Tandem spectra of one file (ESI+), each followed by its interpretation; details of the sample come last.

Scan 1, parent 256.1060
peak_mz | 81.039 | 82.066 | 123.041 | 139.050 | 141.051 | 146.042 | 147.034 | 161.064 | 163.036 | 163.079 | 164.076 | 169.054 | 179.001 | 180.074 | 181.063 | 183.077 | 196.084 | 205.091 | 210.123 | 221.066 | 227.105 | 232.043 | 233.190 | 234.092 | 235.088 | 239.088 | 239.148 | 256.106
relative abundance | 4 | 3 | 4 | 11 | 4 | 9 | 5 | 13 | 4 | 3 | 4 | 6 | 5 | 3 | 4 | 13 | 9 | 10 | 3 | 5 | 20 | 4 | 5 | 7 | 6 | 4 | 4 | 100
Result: Neutral losses: C2H4O2 to 196.084. Low-mass fragments fit 139.050 C6H7N2O2+, 82.066 C5H8N+. Retention time: 165 s.

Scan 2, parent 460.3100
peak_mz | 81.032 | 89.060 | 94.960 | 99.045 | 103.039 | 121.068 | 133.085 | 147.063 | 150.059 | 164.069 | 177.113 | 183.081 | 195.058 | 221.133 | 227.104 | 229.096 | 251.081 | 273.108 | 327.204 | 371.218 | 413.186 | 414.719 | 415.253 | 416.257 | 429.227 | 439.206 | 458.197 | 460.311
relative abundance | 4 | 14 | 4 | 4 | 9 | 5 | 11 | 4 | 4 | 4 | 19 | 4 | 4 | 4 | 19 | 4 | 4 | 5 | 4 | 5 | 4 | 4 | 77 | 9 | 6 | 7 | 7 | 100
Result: Neutral losses: C2H7N to 415.253. Low-mass fragments fit 103.039 C4H7O3+, 89.060 C4H9O2+. Often a marker: 89.060 (polyethylene glycol unit); isomers are possible. Retention time: 157 s.

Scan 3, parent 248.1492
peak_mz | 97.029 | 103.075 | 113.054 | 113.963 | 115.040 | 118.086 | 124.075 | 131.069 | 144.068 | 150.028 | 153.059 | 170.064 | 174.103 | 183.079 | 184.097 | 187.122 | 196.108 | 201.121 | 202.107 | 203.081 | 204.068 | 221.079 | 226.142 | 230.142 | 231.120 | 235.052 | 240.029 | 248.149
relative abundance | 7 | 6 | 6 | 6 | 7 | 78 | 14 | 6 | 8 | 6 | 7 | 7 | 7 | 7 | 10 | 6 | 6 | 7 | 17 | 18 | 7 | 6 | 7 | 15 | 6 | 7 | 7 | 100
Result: Likely formula C11H21NO5 ([M+H]+, ion C11H22NO5+). Confidence 0.82. Retention time: 156 s.
Fragment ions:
- m/z 97.029 C5H5O2+ (loss of C6H17NO3)
- m/z 103.075 C5H11O2+ (loss of C6H11NO3)
- m/z 118.086 C5H12NO2+ (loss of C6H10O3)
- m/z 124.075 C7H10NO+ (loss of C4H12O4)
- m/z 184.097 C9H14NO3+ (loss of C2H8O2)
- m/z 202.107 C9H16NO4+ (loss of C2H6O)
- m/z 248.149 C11H22NO5+ (precursor)

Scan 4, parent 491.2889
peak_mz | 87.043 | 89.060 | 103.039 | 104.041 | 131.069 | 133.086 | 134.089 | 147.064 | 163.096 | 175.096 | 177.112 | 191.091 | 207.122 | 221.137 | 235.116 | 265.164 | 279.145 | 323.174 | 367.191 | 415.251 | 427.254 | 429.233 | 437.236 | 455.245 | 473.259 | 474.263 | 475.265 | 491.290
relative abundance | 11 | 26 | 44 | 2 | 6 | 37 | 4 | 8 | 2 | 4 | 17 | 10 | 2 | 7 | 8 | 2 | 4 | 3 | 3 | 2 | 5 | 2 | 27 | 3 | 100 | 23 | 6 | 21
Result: Low-mass fragments fit 133.086 C6H13O3+, 103.039 C4H7O3+, 89.060 C4H9O2+, 87.043 C4H7O2+. Often a marker: 133.086 (polyethylene glycol unit), 89.060 (polyethylene glycol unit); isomers are possible. Retention time: 166 s.

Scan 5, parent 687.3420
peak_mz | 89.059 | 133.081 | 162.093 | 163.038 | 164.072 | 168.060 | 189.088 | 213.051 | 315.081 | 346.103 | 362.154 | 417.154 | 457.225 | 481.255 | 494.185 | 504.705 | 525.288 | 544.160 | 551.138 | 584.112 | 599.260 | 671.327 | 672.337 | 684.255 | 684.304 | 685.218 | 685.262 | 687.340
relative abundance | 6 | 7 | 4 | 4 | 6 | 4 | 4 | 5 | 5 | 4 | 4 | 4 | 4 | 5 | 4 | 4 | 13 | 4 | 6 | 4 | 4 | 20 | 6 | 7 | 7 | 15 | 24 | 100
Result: Tentative composition C28H56NaO17+. A better scan would help confirm this. Retention time: 162 s.

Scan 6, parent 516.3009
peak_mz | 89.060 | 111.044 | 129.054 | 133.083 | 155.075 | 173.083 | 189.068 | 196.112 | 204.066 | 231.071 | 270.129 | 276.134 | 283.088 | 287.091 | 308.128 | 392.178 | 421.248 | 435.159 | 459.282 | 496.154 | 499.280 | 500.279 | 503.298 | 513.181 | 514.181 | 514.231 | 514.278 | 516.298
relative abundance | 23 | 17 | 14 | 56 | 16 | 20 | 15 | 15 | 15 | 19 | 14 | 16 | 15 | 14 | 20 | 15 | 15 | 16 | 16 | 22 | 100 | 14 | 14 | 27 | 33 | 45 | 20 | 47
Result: Tentative composition C22H46NO12+. A better scan would help confirm this. Retention time: 162 s.

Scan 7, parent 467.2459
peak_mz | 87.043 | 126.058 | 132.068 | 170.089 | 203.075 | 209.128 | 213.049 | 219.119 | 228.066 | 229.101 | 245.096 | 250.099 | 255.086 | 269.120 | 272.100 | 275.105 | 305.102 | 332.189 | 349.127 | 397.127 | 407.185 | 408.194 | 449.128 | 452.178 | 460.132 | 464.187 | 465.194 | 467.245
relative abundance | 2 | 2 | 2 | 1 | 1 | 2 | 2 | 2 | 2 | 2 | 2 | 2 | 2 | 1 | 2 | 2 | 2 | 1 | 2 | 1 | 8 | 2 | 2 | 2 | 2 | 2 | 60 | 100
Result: Tentative composition C19H40NaO11+. This ion alone may not settle the call. Retention time: 162 s.

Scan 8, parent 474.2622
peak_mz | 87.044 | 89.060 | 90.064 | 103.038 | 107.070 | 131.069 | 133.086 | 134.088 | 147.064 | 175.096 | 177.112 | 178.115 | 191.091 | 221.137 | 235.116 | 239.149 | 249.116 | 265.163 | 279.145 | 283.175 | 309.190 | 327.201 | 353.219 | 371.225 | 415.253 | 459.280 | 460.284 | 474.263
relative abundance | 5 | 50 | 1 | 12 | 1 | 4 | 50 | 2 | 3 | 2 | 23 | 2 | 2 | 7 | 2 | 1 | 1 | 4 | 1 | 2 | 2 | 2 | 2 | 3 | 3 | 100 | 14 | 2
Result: Low-mass fragments fit 133.086 C6H13O3+, 103.038 C4H7O3+, 89.060 C4H9O2+, 87.044 C4H7O2+. Often a marker: 133.086 (polyethylene glycol unit), 89.060 (polyethylene glycol unit); isomers are possible. Retention time: 164 s.

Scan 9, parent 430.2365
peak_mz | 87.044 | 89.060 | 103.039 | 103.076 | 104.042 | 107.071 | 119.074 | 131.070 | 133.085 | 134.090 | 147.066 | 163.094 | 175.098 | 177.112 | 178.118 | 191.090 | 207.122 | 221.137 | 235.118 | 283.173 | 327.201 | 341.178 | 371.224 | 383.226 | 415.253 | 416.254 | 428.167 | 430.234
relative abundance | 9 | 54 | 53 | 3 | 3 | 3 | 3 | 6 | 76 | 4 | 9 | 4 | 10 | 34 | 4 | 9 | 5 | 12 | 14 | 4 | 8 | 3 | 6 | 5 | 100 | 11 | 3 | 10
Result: Low-mass fragments fit 131.070 C6H11O3+, 103.039 C4H7O3+, 89.060 C4H9O2+, 87.044 C4H7O2+. Often a marker: 89.060 (polyethylene glycol unit); isomers are possible. Retention time: 160 s.

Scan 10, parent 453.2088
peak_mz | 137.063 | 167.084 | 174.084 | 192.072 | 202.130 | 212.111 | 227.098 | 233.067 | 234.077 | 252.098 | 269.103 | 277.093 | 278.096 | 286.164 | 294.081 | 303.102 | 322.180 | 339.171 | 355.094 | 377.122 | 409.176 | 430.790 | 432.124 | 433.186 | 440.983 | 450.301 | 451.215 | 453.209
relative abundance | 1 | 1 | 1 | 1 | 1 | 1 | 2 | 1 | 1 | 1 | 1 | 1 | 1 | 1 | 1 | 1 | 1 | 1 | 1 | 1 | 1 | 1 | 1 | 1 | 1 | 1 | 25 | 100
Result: Ion formula C18H38KO10+; adduct and structure open. This ion alone may not settle the call. Retention time: 156 s.

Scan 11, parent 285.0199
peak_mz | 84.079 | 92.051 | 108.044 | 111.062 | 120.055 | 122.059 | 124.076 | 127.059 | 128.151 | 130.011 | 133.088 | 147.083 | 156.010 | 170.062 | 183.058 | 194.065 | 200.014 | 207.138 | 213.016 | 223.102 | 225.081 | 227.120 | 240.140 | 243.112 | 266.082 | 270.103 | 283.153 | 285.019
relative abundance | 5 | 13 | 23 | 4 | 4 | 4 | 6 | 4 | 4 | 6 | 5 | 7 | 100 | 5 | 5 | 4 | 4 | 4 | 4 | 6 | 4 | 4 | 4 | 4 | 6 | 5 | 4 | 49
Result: [M+H]+ of C10H9ClN4O2S; best candidate, uncertain: Sulfachloropyridazine, Nc1ccc(S(=O)(=O)Nc2ccc(Cl)nn2)cc1. Class: Benzene and substituted derivatives. Confidence 0.58. Retention time: 168 s.
Structure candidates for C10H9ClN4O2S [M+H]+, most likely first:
- Sulfachloropyridazine, Nc1ccc(S(=O)(=O)Nc2ccc(Cl)nn2)cc1, p=58%
- Sulfaclozine, Nc1ccc(S(=O)(=O)Nc2cncc(Cl)n2)cc1, p=36%
- sulfachlorpyrazine, Nc1ccc(S(=O)(=O)Nc2cnc(Cl)cn2)cc1, p=3%
- other, p=3%
Fragment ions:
- m/z 108.044 C6H6NO+ (loss of C4H4ClN3OS)
- m/z 124.076 C7H10NO+ (loss of C3ClN3OS)
- m/z 156.010 C6H6NO2S+ (loss of C4H4ClN3)
- m/z 285.019 C10H10ClN4O2S+ (precursor)

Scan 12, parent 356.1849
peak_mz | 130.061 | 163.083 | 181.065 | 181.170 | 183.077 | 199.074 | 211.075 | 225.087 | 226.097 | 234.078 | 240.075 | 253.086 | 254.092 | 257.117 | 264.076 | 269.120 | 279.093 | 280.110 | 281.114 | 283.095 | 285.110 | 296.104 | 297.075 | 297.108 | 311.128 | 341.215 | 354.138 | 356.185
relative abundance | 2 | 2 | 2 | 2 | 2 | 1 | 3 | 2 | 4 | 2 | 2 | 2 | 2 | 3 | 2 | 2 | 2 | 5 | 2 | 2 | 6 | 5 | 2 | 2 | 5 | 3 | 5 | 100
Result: Ion formula C21H26NO4+; adduct and structure open. Retention time: 159 s.

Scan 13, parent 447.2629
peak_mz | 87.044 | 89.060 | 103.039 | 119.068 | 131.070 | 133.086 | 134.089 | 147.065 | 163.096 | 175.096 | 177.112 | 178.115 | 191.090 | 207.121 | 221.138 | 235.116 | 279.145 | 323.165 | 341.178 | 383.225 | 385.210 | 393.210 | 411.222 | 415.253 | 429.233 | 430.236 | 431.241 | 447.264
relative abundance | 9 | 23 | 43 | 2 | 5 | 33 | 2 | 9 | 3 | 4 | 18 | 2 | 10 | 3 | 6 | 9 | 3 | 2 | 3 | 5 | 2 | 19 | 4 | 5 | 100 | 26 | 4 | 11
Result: Low-mass fragments fit 133.086 C6H13O3+, 131.070 C6H11O3+, 103.039 C4H7O3+, 89.060 C4H9O2+, 87.044 C4H7O2+. Often a marker: 133.086 (polyethylene glycol unit), 89.060 (polyethylene glycol unit); isomers are possible. Retention time: 159 s.

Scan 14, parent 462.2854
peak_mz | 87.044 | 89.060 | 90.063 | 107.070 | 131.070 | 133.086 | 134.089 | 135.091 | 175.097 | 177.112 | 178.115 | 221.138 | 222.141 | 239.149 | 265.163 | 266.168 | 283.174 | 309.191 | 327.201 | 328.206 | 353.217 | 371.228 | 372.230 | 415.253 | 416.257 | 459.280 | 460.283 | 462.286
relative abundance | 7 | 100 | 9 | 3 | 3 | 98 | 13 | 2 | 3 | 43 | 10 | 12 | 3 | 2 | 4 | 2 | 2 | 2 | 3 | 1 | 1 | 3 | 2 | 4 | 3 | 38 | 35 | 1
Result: Low-mass fragments fit 133.086 C6H13O3+, 89.060 C4H9O2+, 87.044 C4H7O2+. Often a marker: 133.086 (polyethylene glycol unit), 89.060 (polyethylene glycol unit); isomers are possible. Ranked ion formulas (unconfirmed): C26H40NO6+ 0.14. Retention time: 164 s.

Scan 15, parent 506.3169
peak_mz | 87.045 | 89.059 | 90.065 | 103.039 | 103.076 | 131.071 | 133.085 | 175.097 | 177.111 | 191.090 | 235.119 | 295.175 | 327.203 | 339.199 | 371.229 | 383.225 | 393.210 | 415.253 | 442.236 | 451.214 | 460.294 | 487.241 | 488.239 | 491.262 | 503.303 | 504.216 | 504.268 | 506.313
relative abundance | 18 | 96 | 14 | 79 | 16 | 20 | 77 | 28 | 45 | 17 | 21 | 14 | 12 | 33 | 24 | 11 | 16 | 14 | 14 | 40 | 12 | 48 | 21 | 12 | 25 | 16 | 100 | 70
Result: Ion formula C21H48NO12+; adduct and structure open. Retention time: 167 s.

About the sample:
Organism or sample type: Homo sapiens
MS platform: maXis impact HD
Study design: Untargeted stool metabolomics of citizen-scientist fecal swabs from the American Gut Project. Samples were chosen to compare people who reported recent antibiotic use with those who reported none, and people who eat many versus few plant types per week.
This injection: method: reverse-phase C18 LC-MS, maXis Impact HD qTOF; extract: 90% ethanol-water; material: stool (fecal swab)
Project: American Gut Phase 1 - Metabolomics
Tags: human, stool, fecal, metabolome
